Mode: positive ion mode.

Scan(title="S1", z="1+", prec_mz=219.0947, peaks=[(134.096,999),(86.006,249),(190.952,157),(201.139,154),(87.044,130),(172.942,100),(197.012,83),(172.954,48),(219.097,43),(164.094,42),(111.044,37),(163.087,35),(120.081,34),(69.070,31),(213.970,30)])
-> Peaks explained: 134.096 C9H12N+, 86.006 C3H4NS+. [M+H]+ of C12H14N2S; best candidate, uncertain: N-methyl-2-phenyl-1-(1,3-thiazol-2-yl)ethanamine, CNC(Cc1ccccc1)c1nccs1. (p = 0.64). Elutes at 1.9 min.
Ranked candidates for C12H14N2S [M+H]+: N-methyl-2-phenyl-1-(1,3-thiazol-2-yl)ethanamine, CNC(Cc1ccccc1)c1nccs1 0.64; something else 0.36

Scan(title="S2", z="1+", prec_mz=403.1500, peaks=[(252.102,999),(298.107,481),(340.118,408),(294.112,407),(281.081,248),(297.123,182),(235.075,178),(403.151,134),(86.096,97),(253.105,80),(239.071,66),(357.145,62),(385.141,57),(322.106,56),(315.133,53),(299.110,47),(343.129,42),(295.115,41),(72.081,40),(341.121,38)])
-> Fragments: 340.118 C19H18NO5+, 298.107 C17H16NO4+, 297.123 C17H17N2O3+, 294.112 C18H16NO3+, 281.081 C17H13O4+, 252.102 C16H14NO2+. Tentative composition C20H23N2O7+. (p = 0.69). Elutes at 1.7 min.
Ranked candidates for C20H22N2O7 [M+H]+: CC(=O)NC(Cc1ccc(O)c(-c2cc(CC(N)C(=O)O)ccc2O)c1)C(=O)O (in silico) 0.12; something else 0.88

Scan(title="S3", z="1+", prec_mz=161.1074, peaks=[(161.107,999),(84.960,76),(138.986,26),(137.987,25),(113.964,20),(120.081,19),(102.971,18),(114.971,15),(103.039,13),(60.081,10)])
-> By mass alone: 120.081 C8H10N+. Commonly read as 120.081 (phenylalanine immonium), though other structures fit. Elutes at 1.8 min.

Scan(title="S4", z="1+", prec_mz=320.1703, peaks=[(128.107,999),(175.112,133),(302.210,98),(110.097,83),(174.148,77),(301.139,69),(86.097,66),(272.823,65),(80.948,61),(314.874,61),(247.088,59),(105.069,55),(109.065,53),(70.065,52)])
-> By mass alone: 128.107 C7H14NO+, 110.097 C7H12N+, 86.097 C5H12N+. Tentative formulas, best first: C14H26NO7+ 0.59. Elutes at 1.9 min.

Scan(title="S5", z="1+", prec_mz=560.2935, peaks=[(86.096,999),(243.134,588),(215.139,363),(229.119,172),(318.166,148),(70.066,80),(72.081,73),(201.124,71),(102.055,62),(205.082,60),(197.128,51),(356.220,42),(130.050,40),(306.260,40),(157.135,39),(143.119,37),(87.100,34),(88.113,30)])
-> Tentatively CCC(C)C(NC(=O)C(C)NC(=O)C(CC(C)C)NC(=O)C(N)CCC(=O)O)C(=O)NC(CC(=O)O)C(=O)O or a related isomer (C24H41N5O10, [M+H]+). (p = 0.51). Elutes at 1.9 min.

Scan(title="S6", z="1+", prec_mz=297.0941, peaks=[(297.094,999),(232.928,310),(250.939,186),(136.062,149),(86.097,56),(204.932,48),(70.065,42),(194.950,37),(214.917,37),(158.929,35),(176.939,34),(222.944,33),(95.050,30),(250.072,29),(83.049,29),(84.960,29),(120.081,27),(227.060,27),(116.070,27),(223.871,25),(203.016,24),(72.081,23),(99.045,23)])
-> Likely inorganic or metal-containing ion. (p = 0.80). Elutes at 1.9 min.

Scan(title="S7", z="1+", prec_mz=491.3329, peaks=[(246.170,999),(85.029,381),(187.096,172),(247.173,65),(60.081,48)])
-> Likely formula C12H23NO4 ([2M+H]+, ion C24H47N2O8+). Another ion of the same compound would help confirm this. (p = 0.83). Elutes at 1.5 min.

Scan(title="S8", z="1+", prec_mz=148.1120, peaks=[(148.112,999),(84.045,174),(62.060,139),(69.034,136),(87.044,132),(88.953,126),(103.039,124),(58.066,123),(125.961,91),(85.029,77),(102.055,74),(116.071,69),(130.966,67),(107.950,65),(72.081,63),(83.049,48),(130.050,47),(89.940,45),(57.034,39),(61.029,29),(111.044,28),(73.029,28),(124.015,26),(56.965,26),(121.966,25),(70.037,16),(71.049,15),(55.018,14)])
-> Tentative composition C10H14N+. The call may need more than this one scan. Elutes at 1.6 min.

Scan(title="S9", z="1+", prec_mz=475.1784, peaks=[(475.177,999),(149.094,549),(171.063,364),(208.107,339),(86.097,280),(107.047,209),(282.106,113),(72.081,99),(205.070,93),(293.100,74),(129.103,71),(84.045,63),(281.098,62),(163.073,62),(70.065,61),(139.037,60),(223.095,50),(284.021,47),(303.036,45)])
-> By mass alone: 129.103 C6H13N2O+, 86.097 C5H12N+, 72.081 C4H10N+. Commonly read as 86.097 (leucine or isoleucine immonium), though other structures fit. Elutes at 1.7 min.

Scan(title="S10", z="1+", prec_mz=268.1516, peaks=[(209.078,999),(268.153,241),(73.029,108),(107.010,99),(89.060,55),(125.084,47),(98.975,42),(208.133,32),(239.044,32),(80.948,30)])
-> Mass differences fit C3H9N to 209.078. Assigned ions: 209.078 C9H14NaO4+, 107.010 C4H4NaO2+, 89.060 C4H9O2+, 73.029 C3H5O2+. A weak lead: CAR 5:0, C12H23NO4, [M+Na]+. (p = 0.50). Elutes at 1.5 min.

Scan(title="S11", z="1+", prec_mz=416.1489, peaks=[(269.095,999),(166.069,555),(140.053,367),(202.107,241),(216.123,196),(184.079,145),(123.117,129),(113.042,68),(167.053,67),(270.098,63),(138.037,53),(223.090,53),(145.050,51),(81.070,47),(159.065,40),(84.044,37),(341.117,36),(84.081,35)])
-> By mass alone: 123.117 C9H15+. Tentative formulas, best first: C17H26N3O7S+ 0.42. Elutes at 1.9 min.

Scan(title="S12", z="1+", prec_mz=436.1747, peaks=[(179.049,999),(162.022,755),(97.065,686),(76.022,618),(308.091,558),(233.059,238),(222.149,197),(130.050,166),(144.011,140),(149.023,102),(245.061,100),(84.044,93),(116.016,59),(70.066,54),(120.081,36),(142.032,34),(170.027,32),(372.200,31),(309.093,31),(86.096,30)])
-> Peaks explained: 308.091 C10H18N3O6S+, 222.149 C13H20NO2+, 162.022 C5H8NO3S+, 130.050 C5H8NO3+, 97.065 C6H9O+, 76.022 C2H6NS+. Likely formula C17H29N3O8S ([M+H]+, ion C17H30N3O8S+). Class: Carboxylic acids and derivatives. (p = 0.83). Elutes at 1.7 min.
Ranked candidates for C17H29N3O8S [M+H]+: CCCC(O)C(CC=O)SCC(NC(=O)CCC(N)C(=O)O)C(=O)NCC(=O)O 0.11; something else 0.89

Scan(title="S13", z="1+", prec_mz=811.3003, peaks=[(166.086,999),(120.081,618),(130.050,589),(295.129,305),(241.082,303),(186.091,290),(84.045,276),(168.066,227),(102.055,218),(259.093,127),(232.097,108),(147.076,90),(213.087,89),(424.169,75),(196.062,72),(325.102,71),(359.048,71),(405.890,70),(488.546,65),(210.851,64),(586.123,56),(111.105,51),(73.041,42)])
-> By mass alone: 130.050 C5H8NO3+, 120.081 C8H10N+, 84.045 C4H6NO+. Commonly read as 120.081 (phenylalanine immonium), 84.045 (glutamate or glutamine fragment), though other structures fit. Elutes at 1.7 min.

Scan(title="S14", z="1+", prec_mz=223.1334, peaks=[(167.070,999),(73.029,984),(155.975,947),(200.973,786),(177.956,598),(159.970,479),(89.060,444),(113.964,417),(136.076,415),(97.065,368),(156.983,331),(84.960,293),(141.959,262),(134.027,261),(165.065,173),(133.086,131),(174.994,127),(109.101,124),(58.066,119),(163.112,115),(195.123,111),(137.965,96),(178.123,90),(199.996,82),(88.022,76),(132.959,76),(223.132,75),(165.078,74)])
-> Mass differences fit C4H8 to 167.070, C2H4O2 to 163.112. Tentative composition C13H19O3+. Much of the strong signal is not assigned to this ion. Elutes at 1.1 min.

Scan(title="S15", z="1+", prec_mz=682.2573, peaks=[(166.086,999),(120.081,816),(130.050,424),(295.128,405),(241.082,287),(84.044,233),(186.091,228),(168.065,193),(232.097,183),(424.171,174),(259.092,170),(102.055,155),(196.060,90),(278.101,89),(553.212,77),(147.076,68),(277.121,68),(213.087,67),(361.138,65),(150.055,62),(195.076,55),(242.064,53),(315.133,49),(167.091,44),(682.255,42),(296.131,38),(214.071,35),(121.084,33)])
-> [M+H]+ of C29H39N5O14; best candidate, uncertain: NC(CCC(=O)NC(CCC(=O)NC(CCC(=O)NC(CCC(=O)NC(Cc1ccccc1)C(=O)O)C(=O)O)C(=O)O)C(=O)O)C(=O)O. (p = 0.60). Elutes at 1.7 min.
Ranked candidates for C29H39N5O14 [M+H]+: NC(CCC(=O)NC(CCC(=O)NC(CCC(=O)NC(CCC(=O)NC(Cc1ccccc1)C(=O)O)C(=O)O)C(=O)O)C(=O)O)C(=O)O 0.60; something else 0.40

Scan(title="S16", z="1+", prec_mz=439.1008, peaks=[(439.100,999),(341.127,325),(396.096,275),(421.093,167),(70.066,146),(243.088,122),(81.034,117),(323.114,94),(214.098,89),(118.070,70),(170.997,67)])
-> Mass differences fit HNCO to 396.096. Likely formula C17H19N4O8P ([M+H]+, ion C17H20N4O8P+). (p = 0.85). Elutes at 1.5 min.
Ranked candidates: Cc1cc2nc3c(O)nc(=O)nc-3n(CC(O)C(O)C3COP(=O)(O)O3)c2cc1C as [M+H]+ 0.16; flavin mononucleotide, Cc1cc2nc3c(O)nc(=O)nc-3n(CC(O)C(O)C(O)COP(=O)(O)O)c2cc1C as [M+H-H2O]+ 0.04; something else 0.80

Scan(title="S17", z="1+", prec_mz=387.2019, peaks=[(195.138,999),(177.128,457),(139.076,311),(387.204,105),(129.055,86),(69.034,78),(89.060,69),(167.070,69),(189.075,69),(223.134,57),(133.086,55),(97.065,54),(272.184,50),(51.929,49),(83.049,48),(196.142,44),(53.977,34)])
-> By mass alone: 129.055 C6H9O3+, 89.060 C4H9O2+, 69.034 C4H5O+. Tentative formulas, best first: C19H31O8+ 0.64; C20H27N4O4+ 0.36. Elutes at 1.1 min.

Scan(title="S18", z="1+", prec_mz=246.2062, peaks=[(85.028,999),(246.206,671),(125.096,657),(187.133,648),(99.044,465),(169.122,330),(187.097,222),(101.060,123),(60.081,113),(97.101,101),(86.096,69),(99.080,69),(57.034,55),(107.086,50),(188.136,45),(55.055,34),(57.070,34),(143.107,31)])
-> Mass differences fit C3H9N to 187.133. Tentative composition C13H28NO3+. Another ion of the same compound would help confirm this. (p = 0.52). Elutes at 1.7 min.

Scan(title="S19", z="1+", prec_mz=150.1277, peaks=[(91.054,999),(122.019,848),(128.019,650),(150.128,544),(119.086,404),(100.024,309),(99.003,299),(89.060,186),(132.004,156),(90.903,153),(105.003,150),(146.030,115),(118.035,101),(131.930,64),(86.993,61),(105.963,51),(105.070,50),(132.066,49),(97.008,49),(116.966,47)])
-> Mass differences fit CH5N to 119.086, C3H9N to 91.054. Ion formula C10H16N+; adduct and structure open. Much of the strong signal is not assigned to this ion. Elutes at 1.4 min.

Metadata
Source given for the study: environmental samples
Mass spectrometer: Q Exactive
Preparation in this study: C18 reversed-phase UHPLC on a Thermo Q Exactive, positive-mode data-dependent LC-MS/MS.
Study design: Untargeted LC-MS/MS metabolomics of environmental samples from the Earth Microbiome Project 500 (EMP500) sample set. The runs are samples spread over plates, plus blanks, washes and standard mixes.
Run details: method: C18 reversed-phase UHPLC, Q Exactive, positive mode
Study: EMP 500 Metabolomics
